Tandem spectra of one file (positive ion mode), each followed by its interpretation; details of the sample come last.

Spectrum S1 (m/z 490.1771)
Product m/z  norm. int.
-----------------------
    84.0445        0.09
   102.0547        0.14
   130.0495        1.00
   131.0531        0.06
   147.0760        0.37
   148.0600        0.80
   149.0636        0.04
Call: Probably not a sample metabolite as such: magnesium adduct ion, MgC17H30N4O11+. It comes off at 16 s.

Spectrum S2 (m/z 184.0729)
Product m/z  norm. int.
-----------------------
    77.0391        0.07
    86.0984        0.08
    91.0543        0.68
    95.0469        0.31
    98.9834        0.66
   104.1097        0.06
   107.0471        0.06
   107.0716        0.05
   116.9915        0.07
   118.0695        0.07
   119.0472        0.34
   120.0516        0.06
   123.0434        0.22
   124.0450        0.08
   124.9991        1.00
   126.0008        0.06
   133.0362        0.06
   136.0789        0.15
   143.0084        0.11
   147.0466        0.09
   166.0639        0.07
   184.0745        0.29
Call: Losses from the precursor: C3H9N to 124.9991. Ion formula C5H15NO4P+; adduct and structure open. This scan alone may not settle the call. It comes off at 21 s.

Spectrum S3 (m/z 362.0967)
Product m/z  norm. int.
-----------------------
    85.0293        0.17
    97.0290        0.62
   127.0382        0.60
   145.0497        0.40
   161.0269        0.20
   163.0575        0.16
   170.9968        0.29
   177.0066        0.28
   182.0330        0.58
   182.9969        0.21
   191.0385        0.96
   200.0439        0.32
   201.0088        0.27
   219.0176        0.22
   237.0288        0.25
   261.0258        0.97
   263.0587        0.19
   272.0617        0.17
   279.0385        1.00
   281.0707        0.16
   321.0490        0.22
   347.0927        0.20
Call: Losses from the precursor: C6H10O5 to 200.0439, C6H12O6 to 182.0330. No confident formula. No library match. It comes off at 23 s.

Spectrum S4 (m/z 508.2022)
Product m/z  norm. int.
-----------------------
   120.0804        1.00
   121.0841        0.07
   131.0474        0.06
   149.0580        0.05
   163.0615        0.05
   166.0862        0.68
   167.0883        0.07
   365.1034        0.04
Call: Ion formula probably C21H34NO13+. Another ion of the same compound would help confirm this. It comes off at 30 s.

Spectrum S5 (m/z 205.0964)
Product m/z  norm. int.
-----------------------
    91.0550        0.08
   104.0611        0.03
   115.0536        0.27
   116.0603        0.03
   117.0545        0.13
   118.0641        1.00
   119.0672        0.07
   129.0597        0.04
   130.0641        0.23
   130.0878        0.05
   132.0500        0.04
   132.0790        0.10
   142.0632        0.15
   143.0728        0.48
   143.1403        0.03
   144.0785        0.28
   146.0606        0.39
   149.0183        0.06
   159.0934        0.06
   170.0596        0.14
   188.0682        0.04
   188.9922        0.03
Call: Losses from the precursor: H2O + NH3 to 170.0596, C2H5NO2 to 130.0641. Likely formula C11H12N2O2 ([M+H]+, ion C11H13N2O2+). This scan alone may not settle the call. It comes off at 54 s.
Structure candidates for C11H12N2O2 [M+H]+, most likely first: Tryptophan, NC(Cc1c[nH]c2ccccc12)C(=O)O 0.30; none of these 0.70

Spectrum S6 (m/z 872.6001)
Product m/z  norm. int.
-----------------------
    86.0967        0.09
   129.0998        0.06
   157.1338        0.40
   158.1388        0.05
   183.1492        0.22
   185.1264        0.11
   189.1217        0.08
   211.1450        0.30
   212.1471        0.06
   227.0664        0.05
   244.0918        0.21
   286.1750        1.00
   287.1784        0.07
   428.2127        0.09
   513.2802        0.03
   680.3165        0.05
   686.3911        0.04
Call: By mass alone: 157.1338 C8H17N2O+, 86.0967 C5H12N+. No confident formula. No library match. It comes off at 223 s.

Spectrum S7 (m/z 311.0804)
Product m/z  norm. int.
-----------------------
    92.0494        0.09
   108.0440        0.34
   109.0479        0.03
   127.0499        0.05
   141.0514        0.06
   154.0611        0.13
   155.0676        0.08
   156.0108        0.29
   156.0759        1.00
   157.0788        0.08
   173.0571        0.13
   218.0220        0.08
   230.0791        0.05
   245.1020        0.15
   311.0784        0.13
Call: Fragment formulas: 245.1020 C12H13N4O2+, 156.0759 C6H10N3O2+, 156.0108 C6H6NO2S+, 154.0611 C6H8N3O2+, 108.0440 C6H6NO+, 92.0494 C6H6N+. Likely Sulfadimethoxine, COc1cc(NS(=O)(=O)c2ccc(N)cc2)nc(OC)n1 (C12H14N4O4S, [M+H]+). Class: Benzene and substituted derivatives. It comes off at 233 s.
Structure candidates for C12H14N4O4S [M+H]+, most likely first: Sulfadimethoxine, COc1cc(NS(=O)(=O)c2ccc(N)cc2)nc(OC)n1 0.79; sulphamoprine, COc1cc(OC)nc(NS(=O)(=O)c2ccc(N)cc2)n1 0.09; Sulfadoxine, COc1ncnc(NS(=O)(=O)c2ccc(N)cc2)c1OC 0.05; none of these 0.07

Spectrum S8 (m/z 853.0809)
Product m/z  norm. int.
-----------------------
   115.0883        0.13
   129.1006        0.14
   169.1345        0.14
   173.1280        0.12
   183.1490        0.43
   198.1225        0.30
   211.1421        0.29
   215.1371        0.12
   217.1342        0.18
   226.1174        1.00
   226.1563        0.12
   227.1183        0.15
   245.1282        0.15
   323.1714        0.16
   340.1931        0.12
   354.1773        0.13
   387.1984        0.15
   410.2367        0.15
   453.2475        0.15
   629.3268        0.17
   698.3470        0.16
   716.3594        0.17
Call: By mass alone: 173.1280 C8H17N2O2+. No confident formula. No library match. It comes off at 299 s.

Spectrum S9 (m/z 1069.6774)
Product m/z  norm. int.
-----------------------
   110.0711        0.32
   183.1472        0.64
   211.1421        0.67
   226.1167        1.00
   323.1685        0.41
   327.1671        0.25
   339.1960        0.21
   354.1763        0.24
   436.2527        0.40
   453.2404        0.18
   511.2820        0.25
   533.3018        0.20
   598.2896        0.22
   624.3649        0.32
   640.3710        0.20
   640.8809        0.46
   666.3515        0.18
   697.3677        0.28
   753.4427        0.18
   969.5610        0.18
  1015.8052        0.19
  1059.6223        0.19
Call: By mass alone: 110.0711 C5H8N3+. Commonly read as 110.0711 (histidine immonium), though other structures fit. No confident formula. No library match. It comes off at 301 s.

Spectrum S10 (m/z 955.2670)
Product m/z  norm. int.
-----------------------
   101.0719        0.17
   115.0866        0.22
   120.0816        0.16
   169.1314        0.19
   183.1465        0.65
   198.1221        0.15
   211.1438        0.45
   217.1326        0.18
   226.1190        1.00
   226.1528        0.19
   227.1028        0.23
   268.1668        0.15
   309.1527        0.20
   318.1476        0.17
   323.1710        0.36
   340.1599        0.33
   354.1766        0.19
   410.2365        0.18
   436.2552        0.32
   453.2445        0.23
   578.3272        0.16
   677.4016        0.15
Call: By mass alone: 115.0866 C5H11N2O+. No confident formula. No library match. It comes off at 304 s.

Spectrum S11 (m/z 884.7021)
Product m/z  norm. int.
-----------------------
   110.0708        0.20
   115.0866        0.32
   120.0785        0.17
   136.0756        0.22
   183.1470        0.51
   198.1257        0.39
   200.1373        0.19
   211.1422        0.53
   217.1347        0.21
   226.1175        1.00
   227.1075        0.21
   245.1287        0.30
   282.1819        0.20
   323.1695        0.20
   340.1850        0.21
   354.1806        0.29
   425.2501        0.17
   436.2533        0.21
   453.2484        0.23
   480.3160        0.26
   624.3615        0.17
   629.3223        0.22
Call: By mass alone: 136.0756 C8H10NO+, 115.0866 C5H11N2O+, 110.0708 C5H8N3+. Commonly read as 136.0756 (tyrosine immonium), 110.0708 (histidine immonium), though other structures fit. No confident formula. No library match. It comes off at 304 s.

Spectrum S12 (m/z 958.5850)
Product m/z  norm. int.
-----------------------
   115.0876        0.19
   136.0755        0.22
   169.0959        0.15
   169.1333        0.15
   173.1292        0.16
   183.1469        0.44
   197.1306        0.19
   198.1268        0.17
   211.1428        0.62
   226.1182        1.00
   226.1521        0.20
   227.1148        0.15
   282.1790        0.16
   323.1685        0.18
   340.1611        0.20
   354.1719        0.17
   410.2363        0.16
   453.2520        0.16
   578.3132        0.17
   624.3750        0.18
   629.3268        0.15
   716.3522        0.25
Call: By mass alone: 169.1333 C9H17N2O+, 136.0755 C8H10NO+. Commonly read as 136.0755 (tyrosine immonium), though other structures fit. No confident formula. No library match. It comes off at 305 s.

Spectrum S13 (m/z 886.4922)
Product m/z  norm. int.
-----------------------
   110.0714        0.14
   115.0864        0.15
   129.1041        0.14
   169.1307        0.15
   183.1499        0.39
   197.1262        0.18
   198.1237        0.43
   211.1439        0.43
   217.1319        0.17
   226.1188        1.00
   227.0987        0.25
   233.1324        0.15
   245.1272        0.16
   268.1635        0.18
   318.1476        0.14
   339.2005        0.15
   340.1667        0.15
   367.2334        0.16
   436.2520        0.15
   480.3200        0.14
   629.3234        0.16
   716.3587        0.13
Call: By mass alone: 115.0864 C5H11N2O+. No confident formula. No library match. It comes off at 307 s.

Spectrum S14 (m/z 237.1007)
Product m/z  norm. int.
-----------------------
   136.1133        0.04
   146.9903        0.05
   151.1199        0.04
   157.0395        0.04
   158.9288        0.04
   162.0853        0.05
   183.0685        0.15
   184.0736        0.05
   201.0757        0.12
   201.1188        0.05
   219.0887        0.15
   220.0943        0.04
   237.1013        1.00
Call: Losses from the precursor: H2O to 219.0887, 3 H2O to 183.0685. No confident formula. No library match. It comes off at 308 s.

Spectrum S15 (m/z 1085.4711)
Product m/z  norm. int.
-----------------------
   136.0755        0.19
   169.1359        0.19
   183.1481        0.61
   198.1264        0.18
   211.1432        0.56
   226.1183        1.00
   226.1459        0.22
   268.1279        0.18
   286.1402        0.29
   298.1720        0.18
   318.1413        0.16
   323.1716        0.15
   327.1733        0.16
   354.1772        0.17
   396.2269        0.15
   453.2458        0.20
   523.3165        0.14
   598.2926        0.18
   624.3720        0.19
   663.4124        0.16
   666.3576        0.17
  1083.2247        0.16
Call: By mass alone: 136.0755 C8H10NO+. Commonly read as 136.0755 (tyrosine immonium), though other structures fit. No confident formula. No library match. It comes off at 309 s.

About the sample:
Source: Homo sapiens
Mass spectrometer: maXis
Extract: methanol-water (4:1)
Method: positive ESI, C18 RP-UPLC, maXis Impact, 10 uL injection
Material: breast milk
Clinical group: healthy
Keywords: breast milk, GNPS, SEED CMI
Repository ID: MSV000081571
